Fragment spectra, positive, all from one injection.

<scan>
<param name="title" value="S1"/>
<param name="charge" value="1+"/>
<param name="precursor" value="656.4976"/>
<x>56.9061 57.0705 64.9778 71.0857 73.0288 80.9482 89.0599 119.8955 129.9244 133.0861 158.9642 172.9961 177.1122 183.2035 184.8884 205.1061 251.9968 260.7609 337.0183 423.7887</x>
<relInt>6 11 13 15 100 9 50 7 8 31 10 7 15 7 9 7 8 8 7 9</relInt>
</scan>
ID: Fragments: 177.1122 C8H17O4+, 133.0861 C6H13O3+, 89.0599 C4H9O2+, 73.0288 C3H5O2+, 71.0857 C5H11+, 57.0705 C4H9+. Ion C33H70NO11+, likely [M+NH4]+ of C33H66O11; structure open. (p = 0.88). Eluted at 319 s.
Possible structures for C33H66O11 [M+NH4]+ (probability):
CCCCCCCCCCCCCOCCOCCOCCOCCOCCOCCOCCOCCOCCC(=O)OC (0.05)
CCCCCCCCCCCCCOCCOCCOCCOCCOCCOCCOCCOCCOCCOC(C)=O (0.05)
CCCCCCCCCCOCCOCCOCCOCCOCCOCCOCCOCCOCCC(=O)OC(C)(C)C (0.03)
other (0.87)

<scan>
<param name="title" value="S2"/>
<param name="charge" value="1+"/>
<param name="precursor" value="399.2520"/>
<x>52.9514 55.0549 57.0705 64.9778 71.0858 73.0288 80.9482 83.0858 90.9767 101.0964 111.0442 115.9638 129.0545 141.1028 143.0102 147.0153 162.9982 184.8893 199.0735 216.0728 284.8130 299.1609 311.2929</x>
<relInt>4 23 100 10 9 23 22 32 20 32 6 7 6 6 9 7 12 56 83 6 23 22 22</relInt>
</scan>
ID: [M+H]+ of C18H39O7P; best candidate, uncertain: Tri(butoxyethyl)phosphate, CCCCOCCOP(=O)(OCCOCCCC)OCCOCCCC. A better scan would help confirm this. (p = 0.62). Eluted at 319 s.
Possible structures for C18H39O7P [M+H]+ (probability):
Tri(butoxyethyl)phosphate, CCCCOCCOP(=O)(OCCOCCCC)OCCOCCCC (0.62)
tris[2-(2-methylpropoxy)ethyl] phosphate, CC(C)COCCOP(=O)(OCCOCC(C)C)OCCOCC(C)C (0.03)
tris(2-butan-2-yloxyethyl) phosphate, CCC(C)OCCOP(=O)(OCCOC(C)CC)OCCOC(C)CC (0.03)
other (0.32)

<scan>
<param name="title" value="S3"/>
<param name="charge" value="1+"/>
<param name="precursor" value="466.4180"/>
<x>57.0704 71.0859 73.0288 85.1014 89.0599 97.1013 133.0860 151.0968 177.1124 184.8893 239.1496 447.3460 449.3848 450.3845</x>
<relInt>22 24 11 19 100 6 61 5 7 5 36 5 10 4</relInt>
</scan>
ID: Fragments with one fitting formula: 89.0599 C4H9O2+, 85.1014 C6H13+, 73.0288 C3H5O2+, 71.0859 C5H11+, 57.0704 C4H9+. Often a marker: 89.0599 (polyethylene glycol unit); isomers are possible. Eluted at 319 s.

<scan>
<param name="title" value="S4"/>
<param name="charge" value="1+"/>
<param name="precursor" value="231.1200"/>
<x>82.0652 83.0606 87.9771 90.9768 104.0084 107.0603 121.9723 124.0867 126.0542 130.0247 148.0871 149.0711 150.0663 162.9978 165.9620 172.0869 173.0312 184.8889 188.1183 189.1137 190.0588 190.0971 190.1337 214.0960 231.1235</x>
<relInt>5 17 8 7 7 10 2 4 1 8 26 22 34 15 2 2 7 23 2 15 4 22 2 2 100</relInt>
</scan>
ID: Fragments with one fitting formula: 107.0603 C6H7N2+, 83.0606 C4H7N2+, 82.0652 C5H8N+. Eluted at 320 s.

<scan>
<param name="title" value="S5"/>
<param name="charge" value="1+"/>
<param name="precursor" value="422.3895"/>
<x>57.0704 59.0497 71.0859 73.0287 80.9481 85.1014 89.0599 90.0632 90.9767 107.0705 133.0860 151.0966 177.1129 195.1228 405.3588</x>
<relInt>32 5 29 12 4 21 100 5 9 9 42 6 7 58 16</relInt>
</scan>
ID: Fragments with one fitting formula: 89.0599 C4H9O2+, 85.1014 C6H13+, 73.0287 C3H5O2+, 71.0859 C5H11+, 57.0704 C4H9+. Often a marker: 89.0599 (polyethylene glycol unit); isomers are possible. Eluted at 320 s.

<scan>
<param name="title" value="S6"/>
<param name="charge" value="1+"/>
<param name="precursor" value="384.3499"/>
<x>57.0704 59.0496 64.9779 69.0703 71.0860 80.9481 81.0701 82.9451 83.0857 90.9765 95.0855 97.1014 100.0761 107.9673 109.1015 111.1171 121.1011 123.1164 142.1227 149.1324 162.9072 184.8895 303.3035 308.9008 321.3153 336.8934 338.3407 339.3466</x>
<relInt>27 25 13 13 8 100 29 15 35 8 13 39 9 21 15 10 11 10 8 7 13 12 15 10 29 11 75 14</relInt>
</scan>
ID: Ion C23H46NO3+, likely [M+H]+ of C23H45NO3; structure open. A better scan would help confirm this. (p = 0.82). Eluted at 320 s.
Possible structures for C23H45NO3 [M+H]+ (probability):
23-amino-23-oxotricosanoic acid, NC(=O)CCCCCCCCCCCCCCCCCCCCCC(=O)O (0.21)
other (0.79)

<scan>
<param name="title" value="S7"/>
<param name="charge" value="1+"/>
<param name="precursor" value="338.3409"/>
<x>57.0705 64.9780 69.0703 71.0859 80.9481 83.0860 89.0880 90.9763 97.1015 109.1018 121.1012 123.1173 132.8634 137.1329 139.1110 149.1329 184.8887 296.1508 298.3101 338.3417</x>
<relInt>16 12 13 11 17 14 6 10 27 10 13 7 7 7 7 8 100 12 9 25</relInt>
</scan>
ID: Best ion formula, uncertain: C22H44NO+. May be an in-source fragment. Eluted at 321 s.

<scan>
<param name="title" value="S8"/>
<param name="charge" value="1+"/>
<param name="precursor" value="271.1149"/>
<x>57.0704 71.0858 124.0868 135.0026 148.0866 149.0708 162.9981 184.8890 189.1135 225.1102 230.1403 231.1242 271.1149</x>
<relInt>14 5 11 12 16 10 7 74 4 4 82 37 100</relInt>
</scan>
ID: Fragments with one fitting formula: 71.0858 C5H11+, 57.0704 C4H9+. Eluted at 321 s.

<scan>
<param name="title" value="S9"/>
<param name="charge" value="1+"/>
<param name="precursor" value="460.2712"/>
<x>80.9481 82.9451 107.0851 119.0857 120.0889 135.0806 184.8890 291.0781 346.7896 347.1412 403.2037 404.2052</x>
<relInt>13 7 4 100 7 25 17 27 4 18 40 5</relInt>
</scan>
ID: Main product ions: 135.0806 C9H11O+, 119.0857 C9H11+, 107.0851 C8H11+. Best ion formula, uncertain: C26H38NO6+. (p = 0.87). Eluted at 322 s.

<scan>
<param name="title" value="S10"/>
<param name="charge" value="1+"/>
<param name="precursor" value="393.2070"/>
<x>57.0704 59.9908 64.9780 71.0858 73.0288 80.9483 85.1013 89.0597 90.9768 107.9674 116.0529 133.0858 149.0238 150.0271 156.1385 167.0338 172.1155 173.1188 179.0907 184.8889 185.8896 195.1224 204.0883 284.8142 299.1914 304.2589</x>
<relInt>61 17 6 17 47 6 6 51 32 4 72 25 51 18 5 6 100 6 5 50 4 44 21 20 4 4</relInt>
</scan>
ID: Best ion formula, uncertain: C16H34NaO9+. This ion alone may not settle the call. Much of the strong signal is not assigned to this ion. Eluted at 323 s.

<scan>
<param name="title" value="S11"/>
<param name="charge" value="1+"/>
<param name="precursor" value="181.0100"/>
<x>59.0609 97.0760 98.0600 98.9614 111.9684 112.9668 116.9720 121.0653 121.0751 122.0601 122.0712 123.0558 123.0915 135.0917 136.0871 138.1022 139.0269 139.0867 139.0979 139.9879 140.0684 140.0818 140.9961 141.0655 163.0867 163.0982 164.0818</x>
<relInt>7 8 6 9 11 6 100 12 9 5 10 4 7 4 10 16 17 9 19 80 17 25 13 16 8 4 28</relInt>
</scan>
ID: Unknown. Eluted at 323 s.

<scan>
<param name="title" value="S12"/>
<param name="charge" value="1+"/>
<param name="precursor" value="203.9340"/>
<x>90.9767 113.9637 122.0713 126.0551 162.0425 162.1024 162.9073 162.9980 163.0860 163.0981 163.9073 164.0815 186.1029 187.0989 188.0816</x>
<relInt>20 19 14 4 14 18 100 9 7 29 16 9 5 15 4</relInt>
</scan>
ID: Reads as inorganic or metal-containing ion. A better scan would help confirm this. (p = 0.76). Eluted at 324 s.

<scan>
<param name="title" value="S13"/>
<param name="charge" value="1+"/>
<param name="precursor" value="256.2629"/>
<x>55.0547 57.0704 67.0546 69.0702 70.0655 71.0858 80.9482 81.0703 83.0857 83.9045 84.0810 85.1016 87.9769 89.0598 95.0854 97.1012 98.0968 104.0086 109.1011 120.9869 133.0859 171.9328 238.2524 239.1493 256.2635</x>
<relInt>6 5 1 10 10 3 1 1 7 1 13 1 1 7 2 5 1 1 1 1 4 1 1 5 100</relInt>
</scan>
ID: Peaks explained: 84.0810 C5H10N+, 83.0857 C6H11+, 70.0655 C4H8N+, 69.0702 C5H9+, 57.0704 C4H9+, 55.0547 C4H7+. Ion C16H34NO+, likely [M+H]+ of C16H33NO; structure open. (p = 0.70). Eluted at 324 s.

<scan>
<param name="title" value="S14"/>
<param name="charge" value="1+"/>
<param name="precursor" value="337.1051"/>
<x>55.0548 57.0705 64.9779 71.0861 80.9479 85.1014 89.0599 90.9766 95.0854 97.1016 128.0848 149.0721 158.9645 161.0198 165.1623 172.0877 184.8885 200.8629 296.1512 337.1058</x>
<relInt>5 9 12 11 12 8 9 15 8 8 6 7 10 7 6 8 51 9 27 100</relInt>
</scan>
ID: Best ion formula, uncertain: C18H18NaO5+. A better scan would help confirm this. Much of the strong signal is not assigned to this ion. Eluted at 325 s.

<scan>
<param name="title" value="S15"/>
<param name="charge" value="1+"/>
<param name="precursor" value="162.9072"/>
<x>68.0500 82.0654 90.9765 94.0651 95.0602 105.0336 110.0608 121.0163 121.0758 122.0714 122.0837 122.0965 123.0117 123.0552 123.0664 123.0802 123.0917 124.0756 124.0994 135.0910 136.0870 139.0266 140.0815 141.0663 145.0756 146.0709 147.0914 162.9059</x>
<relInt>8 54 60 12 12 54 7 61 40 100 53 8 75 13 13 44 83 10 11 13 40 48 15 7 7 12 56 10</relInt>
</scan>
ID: Unassigned. Eluted at 325 s.

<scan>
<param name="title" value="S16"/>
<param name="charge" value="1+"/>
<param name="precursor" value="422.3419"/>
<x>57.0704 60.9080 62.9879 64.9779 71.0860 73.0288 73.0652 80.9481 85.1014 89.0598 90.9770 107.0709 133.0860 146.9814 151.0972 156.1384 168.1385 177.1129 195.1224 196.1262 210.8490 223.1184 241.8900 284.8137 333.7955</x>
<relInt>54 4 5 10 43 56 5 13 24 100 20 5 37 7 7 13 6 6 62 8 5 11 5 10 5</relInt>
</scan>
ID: Fragments with one fitting formula: 89.0598 C4H9O2+, 85.1014 C6H13+, 73.0288 C3H5O2+, 71.0860 C5H11+, 57.0704 C4H9+. Often a marker: 89.0598 (polyethylene glycol unit); isomers are possible. Eluted at 326 s.

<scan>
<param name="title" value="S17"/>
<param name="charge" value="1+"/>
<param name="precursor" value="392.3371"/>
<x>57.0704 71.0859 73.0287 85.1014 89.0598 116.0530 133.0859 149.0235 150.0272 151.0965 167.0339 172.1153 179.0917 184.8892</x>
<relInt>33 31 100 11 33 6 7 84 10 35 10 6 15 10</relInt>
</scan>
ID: Peaks explained: 151.0965 C6H15O4+, 73.0287 C3H5O2+, 57.0704 C4H9+. Ion C21H46NO5+, likely [M+NH4]+ of C21H42O5; structure open. (p = 0.78). Eluted at 326 s.
Possible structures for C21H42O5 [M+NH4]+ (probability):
CCCCCCCCCCCCCCOCCOCCOCCOC=O (in silico) (0.19)
other (0.81)

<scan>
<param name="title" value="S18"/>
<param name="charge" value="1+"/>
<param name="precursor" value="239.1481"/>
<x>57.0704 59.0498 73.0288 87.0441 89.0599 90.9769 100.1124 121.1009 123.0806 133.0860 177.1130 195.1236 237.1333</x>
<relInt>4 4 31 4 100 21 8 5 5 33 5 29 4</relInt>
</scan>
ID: [M+H]+ of C10H22O6, probably pentaethylene glycol, OCCOCCOCCOCCOCCO. (p = 0.85). Eluted at 327 s.
Possible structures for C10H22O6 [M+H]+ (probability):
pentaethylene glycol, OCCOCCOCCOCCOCCO (0.85)
other (0.15)

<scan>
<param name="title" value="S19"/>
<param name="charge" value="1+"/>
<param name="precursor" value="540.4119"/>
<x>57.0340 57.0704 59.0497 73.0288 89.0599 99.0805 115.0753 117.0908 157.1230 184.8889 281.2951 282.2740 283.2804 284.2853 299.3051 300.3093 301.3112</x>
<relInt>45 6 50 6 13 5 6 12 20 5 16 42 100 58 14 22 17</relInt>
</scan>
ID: Fragments with one fitting formula: 157.1230 C9H17O2+, 89.0599 C4H9O2+, 73.0288 C3H5O2+, 59.0497 C3H7O+, 57.0340 C3H5O+. Eluted at 327 s.

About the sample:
Acquired on: Q Exactive
Study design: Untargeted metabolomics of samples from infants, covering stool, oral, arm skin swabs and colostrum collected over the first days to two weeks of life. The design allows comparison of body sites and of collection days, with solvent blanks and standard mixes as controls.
Run type: blank
Method: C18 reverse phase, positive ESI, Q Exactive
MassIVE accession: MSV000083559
